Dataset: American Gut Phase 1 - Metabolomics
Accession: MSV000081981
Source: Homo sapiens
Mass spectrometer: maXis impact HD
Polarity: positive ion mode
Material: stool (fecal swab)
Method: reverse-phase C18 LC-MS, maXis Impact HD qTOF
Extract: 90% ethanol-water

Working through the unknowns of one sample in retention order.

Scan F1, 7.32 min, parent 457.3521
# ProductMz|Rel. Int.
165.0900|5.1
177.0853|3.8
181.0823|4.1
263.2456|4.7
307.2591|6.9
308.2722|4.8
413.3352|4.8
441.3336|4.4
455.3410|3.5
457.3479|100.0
Unassigned.

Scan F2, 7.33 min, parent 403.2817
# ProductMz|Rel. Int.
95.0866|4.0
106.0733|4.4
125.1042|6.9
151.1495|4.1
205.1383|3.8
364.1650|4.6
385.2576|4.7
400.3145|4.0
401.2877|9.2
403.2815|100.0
Tentative composition C23H40NaO4+. Another ion of the same compound would help confirm this.

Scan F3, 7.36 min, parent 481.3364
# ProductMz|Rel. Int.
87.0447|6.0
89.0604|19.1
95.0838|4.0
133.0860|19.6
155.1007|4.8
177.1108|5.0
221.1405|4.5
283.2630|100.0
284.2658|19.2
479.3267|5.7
By mass alone: 133.0860 C6H13O3+, 89.0604 C4H9O2+, 87.0447 C4H7O2+.

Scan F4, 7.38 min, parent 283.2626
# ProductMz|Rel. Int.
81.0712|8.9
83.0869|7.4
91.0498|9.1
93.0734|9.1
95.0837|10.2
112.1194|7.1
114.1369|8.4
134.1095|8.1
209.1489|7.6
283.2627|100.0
Tentative composition C18H35O2+.

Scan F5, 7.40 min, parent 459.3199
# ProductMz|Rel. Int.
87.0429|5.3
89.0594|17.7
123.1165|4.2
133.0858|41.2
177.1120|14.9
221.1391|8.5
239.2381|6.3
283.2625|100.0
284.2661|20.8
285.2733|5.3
By mass alone: 89.0594 C4H9O2+, 87.0429 C4H7O2+.

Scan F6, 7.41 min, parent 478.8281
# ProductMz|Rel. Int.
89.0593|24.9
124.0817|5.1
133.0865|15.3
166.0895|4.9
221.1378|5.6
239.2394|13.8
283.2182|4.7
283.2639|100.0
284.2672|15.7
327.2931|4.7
By mass alone: 133.0865 C6H13O3+, 89.0593 C4H9O2+.

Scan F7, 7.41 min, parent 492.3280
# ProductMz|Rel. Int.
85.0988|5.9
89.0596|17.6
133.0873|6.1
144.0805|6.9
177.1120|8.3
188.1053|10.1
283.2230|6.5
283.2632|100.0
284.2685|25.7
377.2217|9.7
By mass alone: 144.0805 C10H10N+, 89.0596 C4H9O2+.

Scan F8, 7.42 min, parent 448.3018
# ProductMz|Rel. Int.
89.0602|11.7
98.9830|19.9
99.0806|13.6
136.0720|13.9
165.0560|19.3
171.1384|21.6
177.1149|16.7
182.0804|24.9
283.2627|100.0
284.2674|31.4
By mass alone: 171.1384 C10H19O2+, 99.0806 C6H11O+, 89.0602 C4H9O2+.

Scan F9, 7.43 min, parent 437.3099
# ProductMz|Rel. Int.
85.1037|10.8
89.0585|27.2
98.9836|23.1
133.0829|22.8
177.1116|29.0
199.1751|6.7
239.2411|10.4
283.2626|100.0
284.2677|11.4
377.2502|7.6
Tentative composition C22H45O8+. This scan alone may not settle the call. Confidence 0.79.

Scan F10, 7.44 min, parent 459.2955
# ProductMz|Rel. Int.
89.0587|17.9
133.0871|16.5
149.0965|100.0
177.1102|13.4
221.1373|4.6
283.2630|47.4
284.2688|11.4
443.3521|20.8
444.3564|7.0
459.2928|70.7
Tentative composition C24H43O8+. This scan alone may not settle the call. Confidence 0.77.

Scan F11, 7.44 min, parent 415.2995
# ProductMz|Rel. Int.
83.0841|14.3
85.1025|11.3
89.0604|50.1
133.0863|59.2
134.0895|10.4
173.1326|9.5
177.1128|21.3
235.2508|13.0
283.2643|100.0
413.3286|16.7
By mass alone: 173.1326 C13H17+, 133.0863 C6H13O3+, 89.0604 C4H9O2+.

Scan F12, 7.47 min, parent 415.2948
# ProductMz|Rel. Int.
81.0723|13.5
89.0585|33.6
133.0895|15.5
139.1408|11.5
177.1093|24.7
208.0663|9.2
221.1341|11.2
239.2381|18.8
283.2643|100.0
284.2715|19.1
No confident match or formula.

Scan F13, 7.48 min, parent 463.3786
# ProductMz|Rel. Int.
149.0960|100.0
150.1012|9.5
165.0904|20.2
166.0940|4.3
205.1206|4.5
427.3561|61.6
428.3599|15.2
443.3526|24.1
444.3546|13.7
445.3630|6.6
Composition C29H51O4+; not identified further. This scan alone may not settle the call. Confidence 0.96.

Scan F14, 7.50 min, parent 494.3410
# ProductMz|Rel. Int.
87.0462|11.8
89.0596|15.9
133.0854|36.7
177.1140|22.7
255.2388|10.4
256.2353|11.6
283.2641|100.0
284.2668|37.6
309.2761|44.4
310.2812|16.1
By mass alone: 89.0596 C4H9O2+.

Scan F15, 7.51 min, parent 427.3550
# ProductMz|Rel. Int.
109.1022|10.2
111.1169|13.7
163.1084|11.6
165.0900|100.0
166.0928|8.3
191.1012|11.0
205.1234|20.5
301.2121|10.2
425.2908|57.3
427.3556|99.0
Composition C29H47O2+; not identified further. This scan alone may not settle the call.

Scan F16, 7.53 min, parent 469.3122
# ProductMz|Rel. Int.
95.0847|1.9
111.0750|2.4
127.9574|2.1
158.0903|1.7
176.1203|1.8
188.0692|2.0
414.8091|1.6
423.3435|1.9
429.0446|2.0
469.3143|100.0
Tentative composition C24H46NaO7+. Another ion of the same compound would help confirm this.

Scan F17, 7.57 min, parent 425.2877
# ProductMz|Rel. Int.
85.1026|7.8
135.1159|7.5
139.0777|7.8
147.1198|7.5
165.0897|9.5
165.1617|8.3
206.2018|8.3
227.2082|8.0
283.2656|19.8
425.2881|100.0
Tentative composition C22H42NaO6+. This scan alone may not settle the call.

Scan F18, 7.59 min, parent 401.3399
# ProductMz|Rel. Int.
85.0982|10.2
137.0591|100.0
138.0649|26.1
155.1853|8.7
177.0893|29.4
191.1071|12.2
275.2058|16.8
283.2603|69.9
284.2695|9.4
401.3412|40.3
Composition C27H45O2+; not identified further. This scan alone may not settle the call.

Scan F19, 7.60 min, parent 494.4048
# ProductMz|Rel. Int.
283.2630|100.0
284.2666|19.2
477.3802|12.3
Composition C26H56NO7+; not identified further. Much of the strong signal is not assigned to this ion.

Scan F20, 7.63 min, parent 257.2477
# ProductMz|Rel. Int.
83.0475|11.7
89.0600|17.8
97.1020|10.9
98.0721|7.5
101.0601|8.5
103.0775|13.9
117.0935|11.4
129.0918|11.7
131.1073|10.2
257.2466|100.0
Composition C16H33O2+; not identified further.

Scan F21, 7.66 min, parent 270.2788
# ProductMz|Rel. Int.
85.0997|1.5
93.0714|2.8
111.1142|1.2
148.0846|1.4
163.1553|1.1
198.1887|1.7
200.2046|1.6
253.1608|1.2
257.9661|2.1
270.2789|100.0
Composition C17H36NO+; not identified further. This scan alone may not settle the call.

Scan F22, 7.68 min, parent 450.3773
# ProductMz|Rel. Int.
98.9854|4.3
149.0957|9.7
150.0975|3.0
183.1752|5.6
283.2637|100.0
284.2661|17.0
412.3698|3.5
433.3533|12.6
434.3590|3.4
Peaks explained: 433.3533 C24H49O6+, 149.0957 C10H13O+. Composition C24H52NO6+; not identified further. Much of the strong signal is not assigned to this ion.

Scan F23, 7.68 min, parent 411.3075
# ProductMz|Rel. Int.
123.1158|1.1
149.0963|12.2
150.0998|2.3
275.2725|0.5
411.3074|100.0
Likely formula C22H44O5 ([M+Na]+, ion C22H44NaO5+). Another ion of the same compound would help confirm this. Confidence 0.82.

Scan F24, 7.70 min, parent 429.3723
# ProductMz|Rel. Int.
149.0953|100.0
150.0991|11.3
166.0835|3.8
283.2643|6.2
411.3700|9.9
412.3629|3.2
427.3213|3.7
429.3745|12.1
Tentative composition C29H49O2+. This scan alone may not settle the call. Confidence 0.83.

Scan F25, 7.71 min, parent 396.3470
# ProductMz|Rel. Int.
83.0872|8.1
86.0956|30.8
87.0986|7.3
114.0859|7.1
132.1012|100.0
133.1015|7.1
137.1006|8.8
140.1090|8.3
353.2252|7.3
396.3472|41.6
Likely the lipid FA 18:1 amide of leucine (C24H45NO3, [M+H]+). Confidence 0.81.

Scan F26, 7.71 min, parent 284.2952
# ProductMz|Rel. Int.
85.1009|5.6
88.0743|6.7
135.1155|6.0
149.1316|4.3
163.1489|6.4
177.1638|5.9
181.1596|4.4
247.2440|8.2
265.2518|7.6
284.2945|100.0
Tentative composition C18H38NO+.

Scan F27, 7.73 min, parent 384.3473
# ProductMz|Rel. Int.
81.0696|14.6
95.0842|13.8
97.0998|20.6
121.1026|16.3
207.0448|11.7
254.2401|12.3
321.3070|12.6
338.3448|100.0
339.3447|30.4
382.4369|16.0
Composition C23H46NO3+; not identified further.

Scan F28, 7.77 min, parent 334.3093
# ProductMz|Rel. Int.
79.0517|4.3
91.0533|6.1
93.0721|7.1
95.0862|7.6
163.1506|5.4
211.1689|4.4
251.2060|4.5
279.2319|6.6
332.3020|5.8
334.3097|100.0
Tentative composition C22H40NO+. This scan alone may not settle the call.

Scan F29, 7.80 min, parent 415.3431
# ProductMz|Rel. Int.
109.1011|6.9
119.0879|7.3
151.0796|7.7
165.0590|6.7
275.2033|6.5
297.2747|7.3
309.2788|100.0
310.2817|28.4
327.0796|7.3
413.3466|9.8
Fragment formulas: 309.2788 C20H37O2+, 109.1011 C8H13+. Likely 2-[2-(2-hydroxyethoxy)ethoxy]ethyl (Z)-octadec-9-enoate, CCCCCCCCC=CCCCCCCCC(=O)OCCOCCOCCO or a close isomer (C24H46O5, [M+H]+). Confidence 0.71.
Candidates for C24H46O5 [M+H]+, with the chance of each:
0.71 2-[2-(2-hydroxyethoxy)ethoxy]ethyl (Z)-octadec-9-enoate, CCCCCCCCC=CCCCCCCCC(=O)OCCOCCOCCO
0.29 not listed

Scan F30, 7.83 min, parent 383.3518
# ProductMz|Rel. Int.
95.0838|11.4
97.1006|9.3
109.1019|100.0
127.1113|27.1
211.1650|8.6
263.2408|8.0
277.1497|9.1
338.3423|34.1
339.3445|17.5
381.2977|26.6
Tentative composition C24H47O3+. Confidence 0.84.
Candidates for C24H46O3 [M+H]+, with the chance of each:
0.15 4-(oxolan-2-yl)butan-2-yl hexadecanoate, CCCCCCCCCCCCCCCC(=O)OC(C)CCC1CCCO1
0.85 not listed
